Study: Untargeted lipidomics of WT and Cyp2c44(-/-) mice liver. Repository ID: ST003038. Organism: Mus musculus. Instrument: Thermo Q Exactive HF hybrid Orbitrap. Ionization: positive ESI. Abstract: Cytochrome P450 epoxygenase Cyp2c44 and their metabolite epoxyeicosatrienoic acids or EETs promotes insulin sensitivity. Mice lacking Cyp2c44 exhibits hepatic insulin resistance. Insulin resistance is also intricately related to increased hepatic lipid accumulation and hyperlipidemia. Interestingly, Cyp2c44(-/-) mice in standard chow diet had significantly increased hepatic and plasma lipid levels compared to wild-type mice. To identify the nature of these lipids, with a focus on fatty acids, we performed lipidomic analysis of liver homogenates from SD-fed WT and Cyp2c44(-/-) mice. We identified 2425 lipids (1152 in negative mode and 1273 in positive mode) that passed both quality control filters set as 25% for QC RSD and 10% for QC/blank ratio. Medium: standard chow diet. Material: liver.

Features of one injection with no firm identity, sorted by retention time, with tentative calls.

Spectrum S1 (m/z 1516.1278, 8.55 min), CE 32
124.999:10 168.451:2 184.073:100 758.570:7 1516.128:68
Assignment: Tentatively the lipid PC 34:2 (C42H80NO8P, [2M+H]+). This ion alone may not settle the call.
Peak assignments: m/z 1516.128 C84H161N2O16P2+ precursor; m/z 184.073 C5H15NO4P+; m/z 124.999 C2H6O4P+

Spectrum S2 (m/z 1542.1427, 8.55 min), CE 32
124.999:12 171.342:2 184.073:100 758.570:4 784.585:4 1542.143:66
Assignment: Probably PC 34:1, C42H82NO8P, as [2M+Na]+. This ion alone may not settle the call.

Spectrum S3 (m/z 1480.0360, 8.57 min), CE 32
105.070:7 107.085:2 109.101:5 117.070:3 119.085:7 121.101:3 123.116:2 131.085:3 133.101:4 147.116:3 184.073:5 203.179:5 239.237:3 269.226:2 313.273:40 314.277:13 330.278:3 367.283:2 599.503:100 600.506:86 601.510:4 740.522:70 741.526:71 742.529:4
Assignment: Ion formula C82H149N2O16P2+; adduct and structure open. This ion alone may not settle the call. Much of the strong signal is not assigned to this ion.

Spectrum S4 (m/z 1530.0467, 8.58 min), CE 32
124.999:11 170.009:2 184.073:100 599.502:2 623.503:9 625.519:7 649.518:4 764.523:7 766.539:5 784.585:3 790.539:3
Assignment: Ion formula probably C84H152N2NaO16P2+. The spectrum may be mixed.

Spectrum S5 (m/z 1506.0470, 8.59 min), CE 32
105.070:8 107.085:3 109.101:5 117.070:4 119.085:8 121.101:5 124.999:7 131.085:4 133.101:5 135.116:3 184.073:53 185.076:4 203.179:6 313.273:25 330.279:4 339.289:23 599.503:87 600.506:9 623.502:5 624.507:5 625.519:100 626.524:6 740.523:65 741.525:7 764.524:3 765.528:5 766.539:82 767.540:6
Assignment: Ion formula probably C82H152N2NaO16P2+. This ion alone may not settle the call. Much of the strong signal is not assigned to this ion.

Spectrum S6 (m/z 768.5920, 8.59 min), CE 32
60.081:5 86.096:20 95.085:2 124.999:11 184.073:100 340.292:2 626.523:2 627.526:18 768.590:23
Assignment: Ion formula probably C44H83NO7P+. The spectrum may be mixed.
Peak assignments: m/z 768.590 C44H83NO7P+ precursor; m/z 184.073 C5H15NO4P+; m/z 124.999 C2H6O4P+; m/z 86.096 C5H12N+; m/z 60.081 C3H10N+

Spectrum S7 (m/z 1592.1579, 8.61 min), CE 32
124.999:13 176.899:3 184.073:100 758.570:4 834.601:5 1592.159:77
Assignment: Ion formula probably C90H165N2O16P2+.
Peak assignments: m/z 1592.159 C90H165N2O16P2+ precursor; m/z 184.073 C5H15NO4P+; m/z 124.999 C2H6O4P+

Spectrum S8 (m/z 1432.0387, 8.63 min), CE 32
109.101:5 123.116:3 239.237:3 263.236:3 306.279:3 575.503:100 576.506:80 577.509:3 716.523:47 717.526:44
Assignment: Ion formula probably C78H149N2O16P2+. This ion alone may not settle the call. Much of the strong signal is not assigned to this ion.

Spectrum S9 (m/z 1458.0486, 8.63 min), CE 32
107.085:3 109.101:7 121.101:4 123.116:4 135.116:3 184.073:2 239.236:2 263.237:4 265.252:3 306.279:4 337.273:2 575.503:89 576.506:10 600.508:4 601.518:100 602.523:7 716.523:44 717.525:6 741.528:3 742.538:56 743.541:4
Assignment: Ion formula probably C78H152N2NaO16P2+. This ion alone may not settle the call. Much of the strong signal is not assigned to this ion.

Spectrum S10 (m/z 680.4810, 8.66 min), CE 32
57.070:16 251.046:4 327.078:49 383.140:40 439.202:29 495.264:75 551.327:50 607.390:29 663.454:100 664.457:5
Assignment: Likely Tris(2,4-di-tert-butylphenyl)phosphate, CC(C)(C)c1ccc(OP(=O)(Oc2ccc(C(C)(C)C)cc2C(C)(C)C)Oc2ccc(C(C)(C)C)cc2C(C)(C)C)c(C(C)(C)C)c1 or a close isomer (C42H63O4P, [M+NH4]+). Class: Organic phosphoric acids and derivatives.
Peak assignments: m/z 663.454 C42H64O4P+ (loss of NH3); m/z 607.390 C38H56O4P+ (loss of C4H11N); m/z 551.327 C34H48O4P+ (loss of C8H19N); m/z 495.264 C30H40O4P+ (loss of C12H27N); m/z 439.202 C26H32O4P+; m/z 383.140 C22H24O4P+; m/z 327.078 C18H16O4P+; m/z 57.070 C4H9+
Possible structures for C42H63O4P [M+NH4]+ (probability): Tris(2,4-di-tert-butylphenyl)phosphate, CC(C)(C)c1ccc(OP(=O)(Oc2ccc(C(C)(C)C)cc2C(C)(C)C)Oc2ccc(C(C)(C)C)cc2C(C)(C)C)c(C(C)(C)C)c1 0.36; none of these 0.64

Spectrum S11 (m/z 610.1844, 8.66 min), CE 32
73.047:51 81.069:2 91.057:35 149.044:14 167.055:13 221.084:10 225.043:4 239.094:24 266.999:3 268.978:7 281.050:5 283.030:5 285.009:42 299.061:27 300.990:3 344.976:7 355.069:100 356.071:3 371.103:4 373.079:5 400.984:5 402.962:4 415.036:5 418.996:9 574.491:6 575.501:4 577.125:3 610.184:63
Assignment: Reads as siloxane background ion.

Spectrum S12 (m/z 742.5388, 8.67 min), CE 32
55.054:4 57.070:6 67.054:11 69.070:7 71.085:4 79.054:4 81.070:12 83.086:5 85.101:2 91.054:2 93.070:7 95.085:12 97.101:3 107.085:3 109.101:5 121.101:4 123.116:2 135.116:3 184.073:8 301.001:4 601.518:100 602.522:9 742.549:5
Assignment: Ion formula probably C39H78NNaO8P+. This ion alone may not settle the call.
Peak assignments: m/z 109.101 C8H13+; m/z 95.085 C7H11+; m/z 93.070 C7H9+; m/z 83.086 C6H11+; m/z 81.070 C6H9+; m/z 71.085 C5H11+; m/z 69.070 C5H9+; m/z 67.054 C5H7+; m/z 57.070 C4H9+; m/z 55.054 C4H7+

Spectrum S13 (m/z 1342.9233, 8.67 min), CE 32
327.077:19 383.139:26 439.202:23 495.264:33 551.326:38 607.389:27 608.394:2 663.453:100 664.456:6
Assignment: Ion formula C84H130NO8P2+; adduct and structure open. This ion alone may not settle the call. Much of the strong signal is not assigned to this ion.

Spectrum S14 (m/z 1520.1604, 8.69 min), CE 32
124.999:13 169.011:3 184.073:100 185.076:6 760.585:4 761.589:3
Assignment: Probably PC 34:1, C42H82NO8P, as [2M+H]+. This ion alone may not settle the call.
Peak assignments: m/z 184.073 C5H15NO4P+; m/z 124.999 C2H6O4P+

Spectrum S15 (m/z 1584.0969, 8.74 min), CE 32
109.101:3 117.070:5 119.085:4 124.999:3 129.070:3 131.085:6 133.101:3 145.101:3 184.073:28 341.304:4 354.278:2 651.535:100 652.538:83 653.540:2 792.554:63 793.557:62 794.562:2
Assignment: Ion formula C90H157N2O16P2+; adduct and structure open. This ion alone may not settle the call. Much of the strong signal is not assigned to this ion.

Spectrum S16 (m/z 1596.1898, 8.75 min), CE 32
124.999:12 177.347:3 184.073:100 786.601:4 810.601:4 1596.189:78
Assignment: Ion formula probably C90H169N2O16P2+.
Peak assignments: m/z 1596.189 C90H169N2O16P2+ precursor; m/z 184.073 C5H15NO4P+; m/z 124.999 C2H6O4P+

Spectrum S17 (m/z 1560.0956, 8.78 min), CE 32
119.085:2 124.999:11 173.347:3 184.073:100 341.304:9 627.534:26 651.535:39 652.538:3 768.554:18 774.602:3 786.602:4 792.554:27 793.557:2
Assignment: Probably PC 36:5, C44H78NO8P, as [2M+H]+. This ion alone may not settle the call.
Peak assignments: m/z 341.304 C21H41O3+; m/z 184.073 C5H15NO4P+; m/z 124.999 C2H6O4P+

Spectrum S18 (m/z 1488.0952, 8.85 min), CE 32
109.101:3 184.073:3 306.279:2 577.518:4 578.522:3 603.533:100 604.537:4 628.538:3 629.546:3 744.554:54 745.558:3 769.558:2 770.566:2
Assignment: Ion formula C82H157N2O16P2+; adduct and structure open. This ion alone may not settle the call. Much of the strong signal is not assigned to this ion.

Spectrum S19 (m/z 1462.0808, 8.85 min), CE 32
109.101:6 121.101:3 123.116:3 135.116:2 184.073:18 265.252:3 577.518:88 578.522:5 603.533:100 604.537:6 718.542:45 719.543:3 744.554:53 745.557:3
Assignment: Ion formula C78H156N2NaO16P2+; adduct and structure open. This ion alone may not settle the call. Much of the strong signal is not assigned to this ion.
